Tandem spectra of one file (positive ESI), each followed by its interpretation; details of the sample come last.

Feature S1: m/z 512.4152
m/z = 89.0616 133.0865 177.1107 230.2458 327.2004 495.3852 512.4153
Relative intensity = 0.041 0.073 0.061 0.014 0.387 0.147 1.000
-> Ion formula probably C26H58NO8+. This spectrum alone may not be enough to confirm it. Retention time: 57 s.
Ranked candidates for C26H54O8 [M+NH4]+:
  Dodecylheptaglycol, CCCCCCCCCCCCOCCOCCOCCOCCOCCOCCOCCO 0.39
  other 0.61
Peak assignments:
  512.4153 C26H58NO8+ precursor
  327.2004 C14H31O8+ (loss of C12H27N)
  133.0865 C6H13O3+

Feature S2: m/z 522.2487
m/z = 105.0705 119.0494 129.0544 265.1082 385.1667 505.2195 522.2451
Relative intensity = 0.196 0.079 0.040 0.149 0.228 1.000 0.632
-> By mass alone: 105.0705 C8H9+. Ranked ion formulas (unconfirmed): C30H36NO7+ 0.45; C25H41NNaO7S+ 0.37. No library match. Retention time: 57 s.

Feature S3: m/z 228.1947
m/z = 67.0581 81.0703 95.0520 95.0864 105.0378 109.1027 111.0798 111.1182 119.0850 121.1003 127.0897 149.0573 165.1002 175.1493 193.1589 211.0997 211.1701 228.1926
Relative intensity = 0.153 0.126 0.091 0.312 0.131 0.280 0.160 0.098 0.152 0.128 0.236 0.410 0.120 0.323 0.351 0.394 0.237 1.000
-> Mass differences fit H2O + NH3 to 193.1589. By mass alone: 95.0864 C7H11+, 81.0703 C6H9+. No formula scored well. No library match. Retention time: 58 s.

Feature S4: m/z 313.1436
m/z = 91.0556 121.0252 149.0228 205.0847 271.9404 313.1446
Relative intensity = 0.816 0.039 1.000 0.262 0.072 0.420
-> Ion formula probably C19H21O4+. This spectrum alone may not be enough to confirm it. Retention time: 56 s.
Ranked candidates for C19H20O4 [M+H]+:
  Benzyl butyl phthalate, CCCCOC(=O)c1ccccc1C(=O)OCc1ccccc1 0.40
  other 0.60
Peak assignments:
  313.1446 C19H21O4+ precursor
  205.0847 C12H13O3+ (loss of C7H8O)
  149.0228 C8H5O3+ (loss of C11H16O)

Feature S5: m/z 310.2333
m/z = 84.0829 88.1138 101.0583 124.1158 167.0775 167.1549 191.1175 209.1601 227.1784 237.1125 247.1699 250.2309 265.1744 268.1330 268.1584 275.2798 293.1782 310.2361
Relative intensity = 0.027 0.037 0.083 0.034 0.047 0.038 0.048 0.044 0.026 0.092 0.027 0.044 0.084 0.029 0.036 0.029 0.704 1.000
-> Ion formula probably C16H33NNaO3+. Another ion of the same compound would help confirm this. Retention time: 56 s.

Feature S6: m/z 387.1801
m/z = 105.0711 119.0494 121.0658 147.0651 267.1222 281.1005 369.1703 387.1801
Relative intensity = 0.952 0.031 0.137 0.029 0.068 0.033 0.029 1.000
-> Ion formula probably C22H27O6+. This scan alone may not settle the call. Retention time: 37 s.

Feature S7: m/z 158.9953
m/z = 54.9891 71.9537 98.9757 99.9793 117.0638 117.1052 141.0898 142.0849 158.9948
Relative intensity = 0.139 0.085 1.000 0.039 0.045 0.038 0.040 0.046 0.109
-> Likely inorganic or metal-containing ion. Retention time: 53 s.

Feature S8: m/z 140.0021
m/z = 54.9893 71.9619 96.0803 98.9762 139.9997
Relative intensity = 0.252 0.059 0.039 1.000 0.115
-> Likely inorganic or metal-containing ion. Retention time: 58 s.

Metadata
Material: lipid standards
Run type: standard
Method: positive mode
Title: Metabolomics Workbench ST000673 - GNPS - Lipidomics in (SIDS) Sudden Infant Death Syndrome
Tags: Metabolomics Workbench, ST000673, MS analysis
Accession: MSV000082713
